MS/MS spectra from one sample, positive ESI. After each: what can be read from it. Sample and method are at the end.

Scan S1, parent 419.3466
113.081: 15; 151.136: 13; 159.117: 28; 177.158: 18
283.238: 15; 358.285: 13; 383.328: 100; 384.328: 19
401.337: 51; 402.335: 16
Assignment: Precursor loses H2O to 401.337. By mass alone: 159.117 C12H15+. Formula candidates: C22H47N2O5+ (score 0.31, explains 57%). Retention time: 312 s.

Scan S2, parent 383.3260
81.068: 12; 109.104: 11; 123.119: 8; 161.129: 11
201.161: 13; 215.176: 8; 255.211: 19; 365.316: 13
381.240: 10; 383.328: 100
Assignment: Precursor loses H2O to 365.316. Formula candidates: C22H43N2O3+ (score 0.83, explains 53%). If right, neutral C22H42N2O3, [M+H]+. Assuming C22H43N2O3+: main product ions: 365.316 C22H41N2O2+, 255.211 C19H27+, 215.176 C11H23N2O2+, 201.161 C10H21N2O2+, 161.129 C7H17N2O2+. Retention time: 310 s.

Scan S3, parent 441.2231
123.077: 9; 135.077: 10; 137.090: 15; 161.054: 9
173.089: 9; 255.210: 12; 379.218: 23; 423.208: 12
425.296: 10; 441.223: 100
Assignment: Unassigned. Retention time: 318 s.

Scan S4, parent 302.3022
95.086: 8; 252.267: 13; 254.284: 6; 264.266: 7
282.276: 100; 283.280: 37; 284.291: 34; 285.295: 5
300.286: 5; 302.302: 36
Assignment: Precursor loses H2O to 284.291. By mass alone: 95.086 C7H11+. Retention time: 333 s.

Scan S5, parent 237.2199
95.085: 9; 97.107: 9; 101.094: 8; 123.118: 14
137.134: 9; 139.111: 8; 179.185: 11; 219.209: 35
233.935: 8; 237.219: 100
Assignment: Precursor loses H2O to 219.209. By mass alone: 95.085 C7H11+. Retention time: 339 s.

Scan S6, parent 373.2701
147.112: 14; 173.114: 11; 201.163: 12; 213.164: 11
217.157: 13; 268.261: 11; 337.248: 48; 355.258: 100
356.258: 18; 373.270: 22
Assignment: Tentatively Lipoxamycin, CC(C)CCCC(=O)CCCCCCC(=O)CCN(O)C(=O)C(N)CO (C19H36N2O5, [M+H]+). Estimated probability 0.50. Retention time: 317 s.
Assigned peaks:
- 147.112 = C6H15N2O2+
- 201.163 = C15H21+
- 213.164 = C16H21+
- 337.248 = C19H33N2O3+
- 355.258 = C19H35N2O4+
- 373.270 = C19H37N2O5+ (precursor)
Candidates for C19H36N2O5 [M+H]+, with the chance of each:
- Lipoxamycin, CC(C)CCCC(=O)CCCCCCC(=O)CCN(O)C(=O)C(N)CO (0.50)
- other (0.50)

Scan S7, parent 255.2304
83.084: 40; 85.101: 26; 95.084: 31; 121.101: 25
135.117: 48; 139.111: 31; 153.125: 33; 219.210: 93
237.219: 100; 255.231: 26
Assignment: The ion is C16H31O2+. This scan alone may not settle the call. Estimated probability 0.98. Retention time: 339 s.
Assigned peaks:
- 83.084 = C6H11+
- 85.101 = C6H13+
- 95.084 = C7H11+
- 121.101 = C9H13+
- 135.117 = C10H15+
- 139.111 = C9H15O+
- 219.210 = C16H27+
- 255.231 = C16H31O2+ (precursor)

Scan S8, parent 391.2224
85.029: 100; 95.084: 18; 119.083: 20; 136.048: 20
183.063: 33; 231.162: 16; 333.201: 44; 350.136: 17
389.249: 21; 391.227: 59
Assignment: By mass alone: 85.029 C4H5O2+. Retention time: 320 s.

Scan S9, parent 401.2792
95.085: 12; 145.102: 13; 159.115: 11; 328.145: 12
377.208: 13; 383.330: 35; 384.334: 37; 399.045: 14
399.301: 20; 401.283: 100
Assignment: By mass alone: 145.102 C11H13+. Retention time: 331 s.

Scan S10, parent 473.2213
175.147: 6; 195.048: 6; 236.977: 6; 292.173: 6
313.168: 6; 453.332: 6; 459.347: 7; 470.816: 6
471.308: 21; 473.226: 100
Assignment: Unknown. Retention time: 321 s.

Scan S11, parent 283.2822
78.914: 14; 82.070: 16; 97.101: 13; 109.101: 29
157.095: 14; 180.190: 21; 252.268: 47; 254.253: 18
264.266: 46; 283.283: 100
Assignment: No confident match or formula. Retention time: 334 s.

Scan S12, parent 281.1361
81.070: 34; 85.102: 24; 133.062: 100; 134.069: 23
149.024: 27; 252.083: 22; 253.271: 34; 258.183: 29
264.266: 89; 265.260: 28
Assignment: Ion formula probably C15H21O5+. This scan alone may not settle the call. Some main peaks are unassigned, so the spectrum may be mixed. Retention time: 332 s.

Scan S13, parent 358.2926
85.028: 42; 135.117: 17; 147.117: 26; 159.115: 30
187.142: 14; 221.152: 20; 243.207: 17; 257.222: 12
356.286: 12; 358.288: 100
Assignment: By mass alone: 147.117 C11H15+, 135.117 C10H15+. Retention time: 309 s.

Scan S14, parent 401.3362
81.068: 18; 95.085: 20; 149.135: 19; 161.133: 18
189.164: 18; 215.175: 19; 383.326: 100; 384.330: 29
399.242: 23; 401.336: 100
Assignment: Precursor loses H2O to 383.326. Formula candidates: C22H45N2O4+ (score 0.55, explains 66%). If right, neutral C22H44N2O4, [M+H]+. Assuming C22H45N2O4+: assigned ions: 383.326 C22H43N2O3+, 215.175 C11H23N2O2+, 189.164 C14H21+, 161.133 C12H17+, 95.085 C7H11+. Retention time: 310 s.

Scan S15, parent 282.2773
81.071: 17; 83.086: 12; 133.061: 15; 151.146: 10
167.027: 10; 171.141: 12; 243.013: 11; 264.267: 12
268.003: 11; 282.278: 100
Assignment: Ion formula probably C18H36NO+. This scan alone may not settle the call. Retention time: 323 s.

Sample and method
Organism or sample type: Homo sapiens
Instrument: impact
Sample: method: C18 reverse phase, ESI positive, Maxis Impact HD; material: feces; time: day 6; extract: ethanol-water (9:1); clinical group: healthy
Data set: Malawi Legume Study
Tags: Stool, metabolomics
Repository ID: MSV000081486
